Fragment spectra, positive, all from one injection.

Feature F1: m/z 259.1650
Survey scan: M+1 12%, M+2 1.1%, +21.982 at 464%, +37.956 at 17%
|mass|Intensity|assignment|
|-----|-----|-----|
|130.0503|999|C5H8NO3+|
|131.0525|99||
|159.0442|99||
|219.1005|99||
|107.0869|96|C8H11+|
|110.9757|93||
|159.0610|90||
|129.0676|82||
|105.0704|81|C8H9+|
|130.1235|81|C7H16NO+|
|173.0982|75||
|163.1080|74|C6H15N2O3+|
|158.0345|69||
|105.0018|66||
|186.0780|66||
|179.9249|63||
|185.1031|63||
|243.0660|63||
|171.0912|60|C11H11N2+|
|153.0659|54||
|153.0721|51||
|152.0627|48||
|197.7791|48||
|131.1460|45||
|148.9326|45||
|185.0579|45||
|203.0694|45||
|152.0007|42||
|159.0926|42|C10H11N2+|
|165.0690|42||
|220.8980|42||
|129.0639|30||
Annotation: [M+H]+ of C12H22N2O4; probably Gln-C7:0, CCCCCCC(=O)NC(CCC(N)=O)C(=O)O or a near isomer. Class: Carboxylic acids and derivatives. (p = 0.74). Eluted at 3.7 min. CE 15.
Candidates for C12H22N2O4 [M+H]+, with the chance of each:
  Gln-C7:0, CCCCCCC(=O)NC(CCC(N)=O)C(=O)O (0.21)
  other (0.79)

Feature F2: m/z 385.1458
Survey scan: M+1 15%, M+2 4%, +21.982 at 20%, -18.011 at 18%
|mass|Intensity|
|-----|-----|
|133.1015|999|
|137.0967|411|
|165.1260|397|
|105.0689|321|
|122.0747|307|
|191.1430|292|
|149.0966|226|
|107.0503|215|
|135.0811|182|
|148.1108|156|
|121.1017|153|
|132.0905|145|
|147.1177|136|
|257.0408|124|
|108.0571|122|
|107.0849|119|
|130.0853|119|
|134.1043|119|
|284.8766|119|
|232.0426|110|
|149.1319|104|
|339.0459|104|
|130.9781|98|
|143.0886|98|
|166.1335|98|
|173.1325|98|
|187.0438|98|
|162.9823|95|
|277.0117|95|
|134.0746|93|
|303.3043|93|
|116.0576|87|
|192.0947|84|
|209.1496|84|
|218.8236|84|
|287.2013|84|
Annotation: Low-mass fragments fit 147.1177 C11H15+, 133.1015 C10H13+, 121.1017 C9H13+, 107.0503 C7H7O+. No confident formula. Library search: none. Eluted at 3.8 min. CE 15.

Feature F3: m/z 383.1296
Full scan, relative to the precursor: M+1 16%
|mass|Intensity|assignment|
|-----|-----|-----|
|207.1010|999||
|383.1297|488|C16H24NaO9+ precursor|
|209.1143|293|C10H18NaO3+|
|211.1296|137|C10H20NaO3+|
|255.8401|89||
|237.2777|83||
|298.7884|61||
|195.0147|55|C5H7O8+|
|273.0307|55||
|165.0564|54||
|133.9800|53||
|225.0785|53||
|182.2030|52||
|148.1387|48||
|222.1866|47||
|338.1838|47||
|199.0220|45|C6H8NaO6+|
|301.0536|45||
|351.3270|43||
|377.7751|43||
|206.0876|42||
|208.1897|42||
|263.8867|42||
|303.0784|41||
|252.8572|40||
|301.9567|40||
|141.8273|39||
|144.0578|39||
|223.0779|39||
|308.3096|39||
|254.1895|38||
|208.1039|37||
|154.0825|36||
|210.0877|36||
|270.1685|35||
|140.9683|35||
Annotation: Ion C16H24NaO9+, likely [M+Na]+ of C16H24O9; structure open. This scan alone may not settle the call. (p = 0.71). Eluted at 4.0 min. CE 15.

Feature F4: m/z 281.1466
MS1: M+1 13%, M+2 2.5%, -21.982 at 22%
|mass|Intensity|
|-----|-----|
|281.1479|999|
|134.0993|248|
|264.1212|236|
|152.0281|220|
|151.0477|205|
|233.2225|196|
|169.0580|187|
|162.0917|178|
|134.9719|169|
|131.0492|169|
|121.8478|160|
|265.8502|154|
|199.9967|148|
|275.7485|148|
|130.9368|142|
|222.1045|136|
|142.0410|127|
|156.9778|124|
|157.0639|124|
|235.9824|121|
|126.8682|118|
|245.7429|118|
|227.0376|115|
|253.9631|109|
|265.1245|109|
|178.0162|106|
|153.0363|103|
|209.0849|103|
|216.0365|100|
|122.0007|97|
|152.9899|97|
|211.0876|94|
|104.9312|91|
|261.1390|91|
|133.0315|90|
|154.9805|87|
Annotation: Ion formula probably C12H22N2NaO4+. This ion alone may not settle the call. Some main peaks are unassigned, so the spectrum may be mixed. Eluted at 3.7 min. CE 15.

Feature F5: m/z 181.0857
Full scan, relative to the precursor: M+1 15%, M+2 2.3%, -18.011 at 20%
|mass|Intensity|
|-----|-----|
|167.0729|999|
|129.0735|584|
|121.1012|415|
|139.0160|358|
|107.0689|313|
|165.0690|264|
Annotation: Composition C10H13O3+; not identified further. This scan alone may not settle the call. Some main peaks are unassigned, so the spectrum may be mixed. Eluted at 3.7 min. CE 15.

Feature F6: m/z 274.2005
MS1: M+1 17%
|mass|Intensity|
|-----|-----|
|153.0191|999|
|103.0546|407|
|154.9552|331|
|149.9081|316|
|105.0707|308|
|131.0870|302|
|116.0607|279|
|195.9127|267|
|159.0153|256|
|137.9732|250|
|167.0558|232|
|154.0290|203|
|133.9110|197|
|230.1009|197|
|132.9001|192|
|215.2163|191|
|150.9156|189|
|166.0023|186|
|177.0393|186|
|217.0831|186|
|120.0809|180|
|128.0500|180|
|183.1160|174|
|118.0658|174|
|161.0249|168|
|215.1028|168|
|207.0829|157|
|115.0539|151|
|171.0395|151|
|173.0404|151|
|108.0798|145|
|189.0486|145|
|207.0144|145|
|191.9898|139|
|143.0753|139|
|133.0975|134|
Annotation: No confident formula. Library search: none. Eluted at 3.9 min. CE 15.

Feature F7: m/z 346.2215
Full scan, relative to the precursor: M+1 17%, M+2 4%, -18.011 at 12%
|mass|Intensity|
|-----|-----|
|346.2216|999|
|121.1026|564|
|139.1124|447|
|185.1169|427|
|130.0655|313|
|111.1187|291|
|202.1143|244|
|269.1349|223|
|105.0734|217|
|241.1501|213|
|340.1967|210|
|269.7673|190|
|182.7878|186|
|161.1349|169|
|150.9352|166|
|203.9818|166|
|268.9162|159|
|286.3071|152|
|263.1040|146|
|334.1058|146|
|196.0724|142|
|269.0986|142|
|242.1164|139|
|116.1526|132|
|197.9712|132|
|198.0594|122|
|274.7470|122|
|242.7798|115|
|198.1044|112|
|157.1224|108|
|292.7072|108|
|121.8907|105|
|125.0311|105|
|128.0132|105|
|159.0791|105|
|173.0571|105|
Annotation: Ion formula probably C17H32NO6+. This spectrum alone may not be enough to confirm it. Eluted at 3.6 min. CE 15.

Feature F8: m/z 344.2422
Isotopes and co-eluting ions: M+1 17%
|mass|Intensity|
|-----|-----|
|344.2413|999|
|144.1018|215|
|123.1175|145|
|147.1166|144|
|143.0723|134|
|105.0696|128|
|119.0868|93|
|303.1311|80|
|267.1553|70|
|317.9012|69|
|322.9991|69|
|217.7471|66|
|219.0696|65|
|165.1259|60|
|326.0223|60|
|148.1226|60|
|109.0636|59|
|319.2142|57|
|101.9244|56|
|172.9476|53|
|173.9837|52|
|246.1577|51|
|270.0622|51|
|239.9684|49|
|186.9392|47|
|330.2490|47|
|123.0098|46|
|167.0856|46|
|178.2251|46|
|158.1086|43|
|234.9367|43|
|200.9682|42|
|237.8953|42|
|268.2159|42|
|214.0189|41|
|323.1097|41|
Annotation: Tentative formulas, best first: C18H34NO5+ (43% of fragment height). If C18H34NO5+: fragment formulas: 167.0856 C13H11+, 147.1166 C11H15+, 144.1018 C7H14NO2+, 123.1175 C9H15+, 119.0868 C9H11+, 109.0636 C7H9O+, 105.0696 C8H9+. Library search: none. Eluted at 3.8 min. CE 15.

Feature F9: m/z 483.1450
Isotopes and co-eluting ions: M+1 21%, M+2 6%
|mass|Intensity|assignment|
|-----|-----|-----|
|307.1140|999|C14H20NaO6+|
|308.1163|160||
|289.1048|63||
|308.1260|36||
|483.1437|30|C20H28NaO12+ precursor|
Annotation: Ion formula probably C20H28NaO12+. (p = 0.76). Eluted at 3.9 min. CE 15.

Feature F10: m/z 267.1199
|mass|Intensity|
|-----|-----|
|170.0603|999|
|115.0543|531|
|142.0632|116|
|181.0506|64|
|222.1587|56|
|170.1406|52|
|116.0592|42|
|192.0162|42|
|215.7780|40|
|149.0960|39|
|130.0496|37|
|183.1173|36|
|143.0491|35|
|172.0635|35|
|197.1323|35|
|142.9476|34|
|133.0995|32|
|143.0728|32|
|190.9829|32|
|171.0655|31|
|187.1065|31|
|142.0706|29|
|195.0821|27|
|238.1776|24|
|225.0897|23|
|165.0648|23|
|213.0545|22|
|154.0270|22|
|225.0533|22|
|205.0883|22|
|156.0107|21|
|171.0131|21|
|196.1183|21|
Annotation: Composition C14H19O5+; not identified further. This scan alone may not settle the call. Some main peaks are unassigned, so the spectrum may be mixed. The spectrum may be mixed. Eluted at 3.7 min. CE 15.

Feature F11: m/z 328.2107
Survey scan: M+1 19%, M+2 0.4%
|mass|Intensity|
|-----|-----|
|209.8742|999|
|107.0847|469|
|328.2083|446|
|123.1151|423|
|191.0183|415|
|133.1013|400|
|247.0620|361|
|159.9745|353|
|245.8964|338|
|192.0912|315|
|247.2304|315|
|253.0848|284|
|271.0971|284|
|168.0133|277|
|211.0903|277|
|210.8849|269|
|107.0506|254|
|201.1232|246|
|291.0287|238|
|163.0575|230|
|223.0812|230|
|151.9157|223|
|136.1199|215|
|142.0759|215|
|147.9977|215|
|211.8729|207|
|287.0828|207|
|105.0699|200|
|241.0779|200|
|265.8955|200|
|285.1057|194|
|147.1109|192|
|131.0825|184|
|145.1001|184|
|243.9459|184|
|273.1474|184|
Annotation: Low-mass fragments fit 133.1013 C10H13+, 105.0699 C8H9+. No confident formula. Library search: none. Eluted at 3.9 min. CE 15.

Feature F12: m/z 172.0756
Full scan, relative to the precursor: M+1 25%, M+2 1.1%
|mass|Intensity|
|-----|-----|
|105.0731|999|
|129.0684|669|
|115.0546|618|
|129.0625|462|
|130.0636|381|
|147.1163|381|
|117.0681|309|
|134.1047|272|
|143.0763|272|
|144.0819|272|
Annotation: Ion formula probably C11H10NO+. Some main peaks are unassigned, so the spectrum may be mixed. Eluted at 3.9 min. CE 15.

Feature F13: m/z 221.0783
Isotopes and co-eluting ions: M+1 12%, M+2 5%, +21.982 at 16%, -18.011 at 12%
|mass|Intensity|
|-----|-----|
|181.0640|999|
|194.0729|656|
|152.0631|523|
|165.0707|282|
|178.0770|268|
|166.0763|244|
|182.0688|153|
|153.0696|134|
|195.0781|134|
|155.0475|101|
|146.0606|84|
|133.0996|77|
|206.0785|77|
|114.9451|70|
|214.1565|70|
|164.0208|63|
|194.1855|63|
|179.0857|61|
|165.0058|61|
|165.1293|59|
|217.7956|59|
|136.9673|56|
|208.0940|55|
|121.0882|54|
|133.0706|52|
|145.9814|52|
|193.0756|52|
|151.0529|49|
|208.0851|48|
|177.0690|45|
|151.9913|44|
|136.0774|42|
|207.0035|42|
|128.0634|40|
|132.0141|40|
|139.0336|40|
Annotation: Ion formula probably C10H14NaO4+. This ion alone may not settle the call. Some main peaks are unassigned, so the spectrum may be mixed. Eluted at 3.6 min. CE 15.

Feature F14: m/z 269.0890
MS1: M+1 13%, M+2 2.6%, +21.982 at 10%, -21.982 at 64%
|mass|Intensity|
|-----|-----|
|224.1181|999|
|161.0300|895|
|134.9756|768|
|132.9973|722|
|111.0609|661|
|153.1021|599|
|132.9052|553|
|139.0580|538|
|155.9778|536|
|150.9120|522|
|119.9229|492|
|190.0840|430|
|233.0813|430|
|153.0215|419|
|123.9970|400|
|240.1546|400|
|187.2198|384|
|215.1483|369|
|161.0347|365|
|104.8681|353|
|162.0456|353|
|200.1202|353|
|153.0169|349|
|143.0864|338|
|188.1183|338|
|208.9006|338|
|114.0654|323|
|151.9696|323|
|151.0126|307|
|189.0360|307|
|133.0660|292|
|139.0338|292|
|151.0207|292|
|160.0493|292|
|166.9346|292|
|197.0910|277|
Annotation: Ion formula probably C13H14N2NaO3+. This ion alone may not settle the call. Some main peaks are unassigned, so the spectrum may be mixed. Eluted at 3.9 min. CE 15.

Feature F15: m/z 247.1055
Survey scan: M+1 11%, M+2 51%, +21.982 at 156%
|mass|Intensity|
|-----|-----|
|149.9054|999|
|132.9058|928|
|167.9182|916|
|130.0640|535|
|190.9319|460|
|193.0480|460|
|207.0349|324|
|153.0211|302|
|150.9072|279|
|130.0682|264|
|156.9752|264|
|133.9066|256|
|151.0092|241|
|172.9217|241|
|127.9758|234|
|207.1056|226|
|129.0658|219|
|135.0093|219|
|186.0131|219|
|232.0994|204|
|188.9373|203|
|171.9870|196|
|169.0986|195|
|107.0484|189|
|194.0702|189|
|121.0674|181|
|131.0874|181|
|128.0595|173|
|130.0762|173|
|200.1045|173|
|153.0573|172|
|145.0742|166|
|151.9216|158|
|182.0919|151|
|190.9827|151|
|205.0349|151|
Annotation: Ion formula probably C13H15N2O3+. This scan alone may not settle the call. Some main peaks are unassigned, so the spectrum may be mixed. Eluted at 3.9 min. CE 15.

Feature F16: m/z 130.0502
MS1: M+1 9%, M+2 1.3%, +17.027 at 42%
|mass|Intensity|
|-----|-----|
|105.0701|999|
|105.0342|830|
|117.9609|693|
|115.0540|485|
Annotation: Ion formula probably C5H8NO3+. This scan alone may not settle the call. Some main peaks are unassigned, so the spectrum may be mixed. Eluted at 3.7 min. CE 15.

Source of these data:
Mass spectrometer: Waters SYNAPT G2-S
